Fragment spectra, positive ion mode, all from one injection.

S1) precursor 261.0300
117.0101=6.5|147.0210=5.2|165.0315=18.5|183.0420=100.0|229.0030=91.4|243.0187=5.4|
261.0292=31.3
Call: Likely metal adduct ion. Elutes at 140 s.

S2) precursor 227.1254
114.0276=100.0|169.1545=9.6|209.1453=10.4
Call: Tentative composition C8H15N6O2+. Another ion of the same compound would help confirm this. Elutes at 144 s.

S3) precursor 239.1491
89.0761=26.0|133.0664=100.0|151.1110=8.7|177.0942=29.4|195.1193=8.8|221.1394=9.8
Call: The ion is C10H23O6+. This scan alone may not settle the call. Some main peaks are unassigned, so the spectrum may be mixed. Elutes at 145 s.

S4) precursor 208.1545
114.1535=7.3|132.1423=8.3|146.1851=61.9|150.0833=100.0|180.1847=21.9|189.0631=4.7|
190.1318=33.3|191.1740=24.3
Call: The ion is C9H22NO4+. This scan alone may not settle the call. Elutes at 146 s.

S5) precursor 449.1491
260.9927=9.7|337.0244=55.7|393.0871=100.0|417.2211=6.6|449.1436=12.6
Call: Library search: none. Candidate ion formulas, none certain: C20H25N4O6S+ (85% of fragment height). Mass differences fit C4H8 to 393.0871. Elutes at 146 s.

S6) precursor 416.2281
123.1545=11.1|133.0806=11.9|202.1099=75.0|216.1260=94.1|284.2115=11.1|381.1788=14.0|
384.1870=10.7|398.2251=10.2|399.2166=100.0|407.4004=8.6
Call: The ion is C20H34NO8+. This scan alone may not settle the call. Some main peaks are unassigned, so the spectrum may be mixed. Elutes at 147 s.

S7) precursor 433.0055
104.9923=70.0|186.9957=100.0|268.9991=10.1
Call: Likely salt cluster ion: C10H15O10Na6+. Elutes at 151 s.

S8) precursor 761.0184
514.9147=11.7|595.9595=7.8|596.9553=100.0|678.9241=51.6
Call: Likely salt cluster ion: C18H27O18Na10+. This scan alone may not settle the call. Elutes at 153 s.

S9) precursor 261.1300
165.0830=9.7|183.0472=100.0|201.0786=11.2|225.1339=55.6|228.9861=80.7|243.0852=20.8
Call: Tentative composition C10H22NaO6+. Another ion of the same compound would help confirm this. Elutes at 154 s.

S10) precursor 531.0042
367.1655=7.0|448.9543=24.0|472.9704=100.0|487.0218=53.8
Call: Likely inorganic or metal-containing ion. This scan alone may not settle the call. Elutes at 159 s.

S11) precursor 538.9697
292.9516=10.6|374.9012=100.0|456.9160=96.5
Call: Likely inorganic or metal-containing ion. This scan alone may not settle the call. Elutes at 168 s.

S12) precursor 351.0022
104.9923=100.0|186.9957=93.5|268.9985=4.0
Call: Likely salt cluster ion: C8H12O8Na5+. Elutes at 170 s.

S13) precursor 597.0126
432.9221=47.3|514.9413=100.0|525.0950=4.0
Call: Likely salt cluster ion: C14H21O14Na8+. This scan alone may not settle the call. Elutes at 171 s.

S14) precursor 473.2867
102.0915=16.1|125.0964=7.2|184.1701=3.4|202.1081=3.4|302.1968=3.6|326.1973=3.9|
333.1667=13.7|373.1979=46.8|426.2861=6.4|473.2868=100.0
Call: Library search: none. Candidate ion formulas, none certain: C23H41N2O8+ (98% of fragment height). Small ions: 125.0964 C8H13O+, 102.0915 C5H12NO+. Elutes at 188 s.

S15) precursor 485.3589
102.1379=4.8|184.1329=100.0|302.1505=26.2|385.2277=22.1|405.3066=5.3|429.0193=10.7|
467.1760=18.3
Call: C26H49N2O6+; most likely C26H48N2O6 as [M+H]+. No structure assigned. This scan alone may not settle the call. Elutes at 191 s.
Ranked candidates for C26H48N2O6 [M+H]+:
CC1(C)CC(OC(=O)CCC(=O)OC2CC(C)(C)N(CCO)C(C)(C)C2)CC(C)(C)N1CCO 0.44
CCON1C(C)(C)CC(OC(=O)CCC(=O)OC2CC(C)(C)N(OCC)C(C)(C)C2)CC1(C)C 0.05
other 0.51
Peak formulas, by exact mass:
184.1329 = C10H18NO2+

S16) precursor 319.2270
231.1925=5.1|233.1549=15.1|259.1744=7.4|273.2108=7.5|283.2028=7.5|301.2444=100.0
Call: Tentative composition C20H31O3+. Some main peaks are unassigned, so the spectrum may be mixed. Elutes at 193 s.

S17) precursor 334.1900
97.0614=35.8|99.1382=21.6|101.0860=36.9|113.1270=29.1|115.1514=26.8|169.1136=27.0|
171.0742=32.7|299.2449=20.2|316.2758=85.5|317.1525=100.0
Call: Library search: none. No formula scored well. Elutes at 195 s.

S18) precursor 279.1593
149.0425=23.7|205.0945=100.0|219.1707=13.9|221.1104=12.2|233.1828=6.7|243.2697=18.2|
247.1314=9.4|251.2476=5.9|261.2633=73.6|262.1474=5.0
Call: Tentative composition C16H23O4+. This scan alone may not settle the call. Some main peaks are unassigned, so the spectrum may be mixed. Elutes at 204 s.

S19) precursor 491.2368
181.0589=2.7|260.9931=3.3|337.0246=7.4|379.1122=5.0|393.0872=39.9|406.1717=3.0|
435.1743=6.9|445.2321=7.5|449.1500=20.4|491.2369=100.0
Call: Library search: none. No formula scored well. Mass differences fit CH2O2 to 445.2321, C4H8 to 435.1743. Elutes at 204 s.

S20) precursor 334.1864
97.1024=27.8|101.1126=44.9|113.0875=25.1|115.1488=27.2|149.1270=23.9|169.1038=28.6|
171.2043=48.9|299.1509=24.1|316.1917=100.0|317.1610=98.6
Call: The ion is C15H28NO7+. This scan alone may not settle the call. Elutes at 206 s.

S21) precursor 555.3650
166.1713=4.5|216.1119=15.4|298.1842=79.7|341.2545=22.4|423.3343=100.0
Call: Tentative composition C29H51N2O8+. This scan alone may not settle the call. Elutes at 210 s.

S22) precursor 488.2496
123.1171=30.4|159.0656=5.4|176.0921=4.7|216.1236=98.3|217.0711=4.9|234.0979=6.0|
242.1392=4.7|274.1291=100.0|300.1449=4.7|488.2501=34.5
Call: Tentative composition C23H38NO10+. Elutes at 213 s.
Peak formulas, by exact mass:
123.1171 = C9H15+
159.0656 = C7H11O4+
176.0921 = C7H14NO4+
216.1236 = C10H18NO4+
217.0711 = C9H13O6+
234.0979 = C9H16NO6+
242.1392 = C12H20NO4+
274.1291 = C12H20NO6+
300.1449 = C14H22NO6+ loss of C9H16O4
488.2501 = C23H38NO10+ precursor

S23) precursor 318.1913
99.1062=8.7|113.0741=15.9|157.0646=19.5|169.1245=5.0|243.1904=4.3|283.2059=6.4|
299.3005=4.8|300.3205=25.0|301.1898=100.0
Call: The ion is C15H28NO6+. This scan alone may not settle the call. Elutes at 219 s.
Peak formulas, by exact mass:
157.0646 = C11H9O+ loss of C4H19NO5

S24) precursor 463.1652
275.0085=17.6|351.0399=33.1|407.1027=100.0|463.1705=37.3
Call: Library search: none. Candidate ion formulas, none certain: C21H27N4O6S+ (100% of fragment height). Mass differences fit C4H8 to 407.1027. Elutes at 232 s.

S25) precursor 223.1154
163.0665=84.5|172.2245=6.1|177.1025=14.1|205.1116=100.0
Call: The ion is C13H19OS+. This scan alone may not settle the call. Some main peaks are unassigned, so the spectrum may be mixed. Elutes at 234 s.

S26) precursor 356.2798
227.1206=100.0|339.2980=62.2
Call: The ion is C20H38NO4+. This scan alone may not settle the call. Some main peaks are unassigned, so the spectrum may be mixed. Elutes at 236 s.

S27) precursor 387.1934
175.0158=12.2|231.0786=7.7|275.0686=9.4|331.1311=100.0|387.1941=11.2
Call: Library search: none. Candidate ion formulas, none certain: C19H32O6P+ (100% of fragment height); C24H28NaO3+ (100% of fragment height). The first would be C19H31O6P as [M+H]+. Under C19H32O6P+: main product ions: 331.1311 C15H24O6P+, 275.0686 C11H16O6P+, 231.0786 C10H16O4P+, 175.0158 C6H8O4P+. Mass differences fit C4H8 to 331.1311. Elutes at 237 s.

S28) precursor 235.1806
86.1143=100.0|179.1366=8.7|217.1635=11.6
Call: Tentative composition C14H23N2O+. This scan alone may not settle the call. Some main peaks are unassigned, so the spectrum may be mixed. Elutes at 245 s.

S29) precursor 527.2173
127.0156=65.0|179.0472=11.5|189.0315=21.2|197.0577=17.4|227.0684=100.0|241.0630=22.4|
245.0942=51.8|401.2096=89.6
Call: C22H41O10P2+; most likely C22H40O10P2 as [M+H]+. No structure assigned. Elutes at 251 s.
Ranked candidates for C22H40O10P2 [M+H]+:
COP(=O)(OC)OCC(CO)(CO)COP(=O)(OC)Oc1ccc(C(C)(C)C)cc1C(C)(C)C (in silico) 0.14
other 0.86
Peak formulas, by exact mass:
127.0156 = C2H8O4P+
179.0472 = C6H12O4P+
189.0315 = C7H10O4P+
197.0577 = C6H14O5P+
227.0684 = C7H16O6P+
241.0630 = C11H14O4P+
245.0942 = C11H18O4P+
401.2096 = C20H34O6P+ loss of C2H7O4P

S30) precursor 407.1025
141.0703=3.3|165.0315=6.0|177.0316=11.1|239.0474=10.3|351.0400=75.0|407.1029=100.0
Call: Tentative composition C16H25O8P2+. Elutes at 256 s.
Ranked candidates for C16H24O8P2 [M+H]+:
COP1(=O)OCC2(CO1)COP(=O)(Oc1ccc(C(C)(C)C)cc1)OC2 (in silico) 0.14
other 0.86
Peak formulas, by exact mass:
141.0703 = C11H9+
165.0315 = C5H10O4P+
177.0316 = C6H10O4P+
239.0474 = C11H12O4P+ loss of C5H13O4P
351.0400 = C12H17O8P2+ loss of C4H8
407.1029 = C16H25O8P2+ precursor

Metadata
Species: Homo sapiens
Acquired on: LTQ Velos ETD
Preparation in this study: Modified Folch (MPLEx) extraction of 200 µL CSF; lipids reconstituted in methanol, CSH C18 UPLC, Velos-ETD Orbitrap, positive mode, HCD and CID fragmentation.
Sample: material: cerebrospinal fluid; clinical group: reference population (no known metabolic disease); method: lipidomics LC-MS/MS positive mode
Dataset: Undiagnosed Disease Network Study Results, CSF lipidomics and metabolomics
